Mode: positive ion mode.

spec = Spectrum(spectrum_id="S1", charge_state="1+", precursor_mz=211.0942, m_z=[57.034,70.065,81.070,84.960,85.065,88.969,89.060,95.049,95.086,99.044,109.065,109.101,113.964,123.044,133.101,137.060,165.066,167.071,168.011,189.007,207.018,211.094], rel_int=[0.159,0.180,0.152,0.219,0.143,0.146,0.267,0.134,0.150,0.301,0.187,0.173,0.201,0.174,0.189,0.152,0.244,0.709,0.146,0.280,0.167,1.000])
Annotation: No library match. Formula: undetermined. Fragments with one fitting formula: 109.101 C8H13+, 95.086 C7H11+, 89.060 C4H9O2+, 81.070 C6H9+, 70.065 C4H8N+, 57.034 C3H5O+. Commonly read as 89.060 (polyethylene glycol unit), 70.065 (proline immonium), though other structures fit. Eluted at 34 s.

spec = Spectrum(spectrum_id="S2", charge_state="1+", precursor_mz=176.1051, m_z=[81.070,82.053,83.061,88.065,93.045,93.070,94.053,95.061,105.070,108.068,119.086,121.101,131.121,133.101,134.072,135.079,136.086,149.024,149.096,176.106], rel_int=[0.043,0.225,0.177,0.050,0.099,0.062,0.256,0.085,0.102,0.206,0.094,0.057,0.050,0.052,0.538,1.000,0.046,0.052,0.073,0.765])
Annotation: Ion formula probably C9H15NNaO+. This ion alone may not settle the call. Eluted at 18 s.

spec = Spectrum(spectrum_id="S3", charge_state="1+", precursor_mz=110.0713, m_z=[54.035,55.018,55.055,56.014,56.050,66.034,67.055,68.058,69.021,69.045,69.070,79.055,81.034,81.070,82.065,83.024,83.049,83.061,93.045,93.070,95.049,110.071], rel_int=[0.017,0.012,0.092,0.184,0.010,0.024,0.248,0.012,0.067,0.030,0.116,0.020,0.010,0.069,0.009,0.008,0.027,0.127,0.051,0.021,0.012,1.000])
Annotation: C5H8N3+; most likely C5H7N3 as [M+H]+. No structure assigned. Eluted at 9 s.

spec = Spectrum(spectrum_id="S4", charge_state="1+", precursor_mz=157.1587, m_z=[55.055,57.034,57.070,67.055,69.034,69.070,71.050,71.086,79.054,81.070,83.049,83.086,93.070,95.086,96.089,97.028,97.065,97.101,111.081,121.101,139.075,139.112], rel_int=[0.634,0.062,0.184,0.073,0.043,0.895,0.060,0.038,0.166,0.153,0.150,1.000,0.230,0.164,0.036,0.038,0.325,0.483,0.199,0.148,0.125,0.215], ann=["C4H7+","C3H5O+","C4H9+","C5H7+ loss of C5H14O","","C5H9+ loss of C5H12O","C4H7O+ loss of C6H14","","","C6H9+ loss of C4H12O","","C6H11+ loss of C4H10O","","C7H11+ loss of C3H10O","","","","C7H13+ loss of C3H8O","","","",""])
Annotation: C10H21O+; most likely C10H20O as [M+H]+. No structure assigned. Eluted at 10 s.

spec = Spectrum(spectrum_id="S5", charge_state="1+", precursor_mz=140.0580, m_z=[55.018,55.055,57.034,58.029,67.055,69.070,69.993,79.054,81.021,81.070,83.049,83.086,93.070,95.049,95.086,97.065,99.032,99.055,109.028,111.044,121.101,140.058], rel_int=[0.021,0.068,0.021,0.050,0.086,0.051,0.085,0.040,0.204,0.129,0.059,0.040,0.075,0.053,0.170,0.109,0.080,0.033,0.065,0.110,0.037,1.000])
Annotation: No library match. Formula: undetermined. Fragments with one fitting formula: 99.055 C4H7N2O+, 79.054 C6H7+, 67.055 C5H7+. Eluted at 14 s.

spec = Spectrum(spectrum_id="S6", charge_state="1+", precursor_mz=199.0961, m_z=[55.055,57.071,69.070,74.097,81.070,83.086,93.070,95.049,95.085,97.102,100.076,107.086,111.081,111.117,121.101,123.045,135.080,135.117,139.076,140.047,163.076,181.086], rel_int=[0.177,0.133,0.391,1.000,0.057,0.224,0.162,0.171,0.050,0.209,0.317,0.051,0.060,0.109,0.064,0.046,0.099,0.043,0.096,0.276,0.048,0.176], ann=["C4H7+","C4H9+","C5H9+","","C6H9+","C6H11+","C7H9+","C6H7O+","C7H11+","C7H13+","","C8H11+ loss of C2H4O4","C7H11O+ loss of C3H4O3","C8H15+ loss of C2O4","","C7H7O2+ loss of C3H8O2","C9H11O+ loss of CH2O2 + H2O","","C8H11O2+ loss of C2H4O2","C7H8O3+•","C10H11O2+ loss of 2 H2O","C10H13O3+ loss of H2O"])
Annotation: C10H15O4+; most likely C10H14O4 as [M+H]+. No structure assigned. Eluted at 11 s.

spec = Spectrum(spectrum_id="S7", charge_state="1+", precursor_mz=187.1263, m_z=[54.948,55.055,67.055,72.045,81.070,83.086,86.096,88.022,123.081,128.107,134.887,141.091,145.101,145.134,187.127], rel_int=[0.042,0.070,0.049,0.064,0.087,0.230,0.120,1.000,0.112,0.231,0.048,0.068,0.077,0.331,0.445], ann=["","C4H7+","C5H7+","","C6H9+","C6H11+ (*C1CCCCC1)","C5H12N+","C3H6NS+ loss of C6H13N","","","","","","","precursor"])
Annotation: Likely 3-cyclohexyl-1,1-dimethylthiourea, CN(C)C(=S)NC1CCCCC1 (C9H18N2S, [M+H]+). This scan alone may not settle the call. Eluted at 10 s.
Chance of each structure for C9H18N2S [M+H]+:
3-cyclohexyl-1,1-dimethylthiourea, CN(C)C(=S)NC1CCCCC1: 0.73
not listed: 0.27

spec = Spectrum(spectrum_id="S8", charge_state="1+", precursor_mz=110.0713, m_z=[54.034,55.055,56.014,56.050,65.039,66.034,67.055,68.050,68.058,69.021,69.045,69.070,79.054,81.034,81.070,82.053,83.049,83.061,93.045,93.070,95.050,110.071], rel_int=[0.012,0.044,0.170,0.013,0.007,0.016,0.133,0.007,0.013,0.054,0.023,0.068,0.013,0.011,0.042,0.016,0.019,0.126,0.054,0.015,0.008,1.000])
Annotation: C5H8N3+; most likely C5H7N3 as [M+H]+. No structure assigned. Eluted at 30 s.

spec = Spectrum(spectrum_id="S9", charge_state="1+", precursor_mz=127.1116, m_z=[53.039,55.055,57.034,57.070,67.055,69.070,69.993,71.049,79.054,81.070,83.049,83.086,85.028,85.065,97.076,99.044,99.055,99.080,109.065,109.101,125.071,127.112], rel_int=[0.064,0.076,0.312,0.271,0.795,0.189,1.000,0.371,0.202,0.977,0.226,0.106,0.062,0.508,0.060,0.186,0.102,0.077,0.276,0.825,0.103,0.099], ann=["C4H5+ loss of C4H10O","C4H7+ loss of C4H8O","C3H5O+ loss of C5H10","C4H9+ loss of C4H6O","C5H7+ loss of C3H8O","C5H9+ loss of C3H6O","","C4H7O+ loss of C4H8","C6H7+ loss of C2H8O","C6H9+ loss of C2H6O","C5H7O+ loss of C3H8","C6H11+ loss of C2H4O","","C5H9O+ loss of C3H6","","","","C6H11O+ loss of C2H4","","C8H13+ loss of H2O","","precursor"])
Annotation: C8H15O+; most likely C8H14O as [M+H]+. No structure assigned. Eluted at 21 s.
Chance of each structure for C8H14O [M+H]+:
Oct-1-en-3-one, C=CC(=O)CCCCC: 0.10
not listed: 0.90

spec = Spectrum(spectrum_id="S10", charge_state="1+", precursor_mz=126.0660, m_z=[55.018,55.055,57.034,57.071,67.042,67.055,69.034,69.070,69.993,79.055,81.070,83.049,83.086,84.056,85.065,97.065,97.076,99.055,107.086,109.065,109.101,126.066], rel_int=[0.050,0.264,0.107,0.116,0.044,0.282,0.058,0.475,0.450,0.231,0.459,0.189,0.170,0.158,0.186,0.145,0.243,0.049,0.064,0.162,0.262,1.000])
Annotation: Ion formula C5H8N3O+; adduct and structure open. This scan alone may not settle the call. Eluted at 18 s.

spec = Spectrum(spectrum_id="S11", charge_state="1+", precursor_mz=235.1694, m_z=[57.070,60.932,67.055,81.070,88.021,95.086,98.007,113.020,169.841,179.107,219.138,235.169], rel_int=[0.158,0.029,0.039,0.077,0.044,0.073,0.036,0.041,0.040,0.241,0.041,1.000], ann=["C4H9+","","C5H7+","C6H9+","","C7H11+","","","","C11H15O2+ loss of C4H8","C14H19O2+ loss of CH4","precursor"])
Annotation: [M+H]+ of C15H22O2; probably 3,5-Ditert-butyl-4-hydroxybenzaldehyde, CC(C)(C)c1cc(C=O)cc(C(C)(C)C)c1O or a near isomer. Eluted at 17 s.
Chance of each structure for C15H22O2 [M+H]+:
3,5-Ditert-butyl-4-hydroxybenzaldehyde, CC(C)(C)c1cc(C=O)cc(C(C)(C)C)c1O: 0.48
3,5-Di-tert-butylsalicylaldehyde, CC(C)(C)c1cc(C=O)c(O)c(C(C)(C)C)c1: 0.09
not listed: 0.43

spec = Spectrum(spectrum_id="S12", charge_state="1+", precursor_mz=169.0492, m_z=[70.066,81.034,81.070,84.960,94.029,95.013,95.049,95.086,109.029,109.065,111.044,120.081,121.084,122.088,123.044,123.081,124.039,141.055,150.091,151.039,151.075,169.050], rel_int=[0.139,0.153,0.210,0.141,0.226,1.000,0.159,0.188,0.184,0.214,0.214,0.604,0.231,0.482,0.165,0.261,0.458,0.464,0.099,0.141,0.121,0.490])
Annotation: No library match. Formula: undetermined. Neutral losses: CO to 141.055, CH2O2 to 123.044, C2H4O2 to 109.029, C2H2O3 to 95.049. Fragments with one fitting formula: 123.044 C7H7O2+, 95.013 C5H3O2+, 81.070 C6H9+, 81.034 C5H5O+. Eluted at 34 s.

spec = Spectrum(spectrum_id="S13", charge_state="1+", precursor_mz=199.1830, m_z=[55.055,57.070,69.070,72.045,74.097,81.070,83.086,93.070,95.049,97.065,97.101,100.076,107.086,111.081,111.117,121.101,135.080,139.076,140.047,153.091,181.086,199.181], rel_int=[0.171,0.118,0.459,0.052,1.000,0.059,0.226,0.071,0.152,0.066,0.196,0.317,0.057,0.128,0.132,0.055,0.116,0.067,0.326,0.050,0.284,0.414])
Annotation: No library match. Formula: undetermined. Fragments with one fitting formula: 57.070 C4H9+, 55.055 C4H7+. Eluted at 31 s.

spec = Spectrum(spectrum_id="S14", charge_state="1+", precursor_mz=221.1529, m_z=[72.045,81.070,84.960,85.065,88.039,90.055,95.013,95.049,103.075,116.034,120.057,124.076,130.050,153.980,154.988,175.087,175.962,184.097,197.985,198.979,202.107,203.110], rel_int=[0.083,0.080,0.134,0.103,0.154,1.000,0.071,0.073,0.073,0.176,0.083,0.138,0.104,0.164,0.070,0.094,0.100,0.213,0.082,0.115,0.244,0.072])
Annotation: Ion formula probably C14H21O2+. This scan alone may not settle the call. Some main peaks are unassigned, so the spectrum may be mixed. Eluted at 32 s.

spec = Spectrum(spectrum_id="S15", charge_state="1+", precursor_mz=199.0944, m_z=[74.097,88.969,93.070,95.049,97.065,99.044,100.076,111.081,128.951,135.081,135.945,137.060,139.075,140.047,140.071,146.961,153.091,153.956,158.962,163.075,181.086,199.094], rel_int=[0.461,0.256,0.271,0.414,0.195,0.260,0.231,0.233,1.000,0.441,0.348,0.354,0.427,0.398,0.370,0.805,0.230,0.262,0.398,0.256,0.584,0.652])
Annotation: Ion formula C8H16NaO4+; adduct and structure open. This ion alone may not settle the call. Some main peaks are unassigned, so the spectrum may be mixed. Eluted at 33 s.

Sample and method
Source: Homo sapiens
Acquired on: Q Exactive
This injection: material: vagina; extract: ethanol-water (9:1); clinical group: healthy; method: C18 positive ESI, Q Exactive
Study: Amerindians UrbanizationGradient
Repository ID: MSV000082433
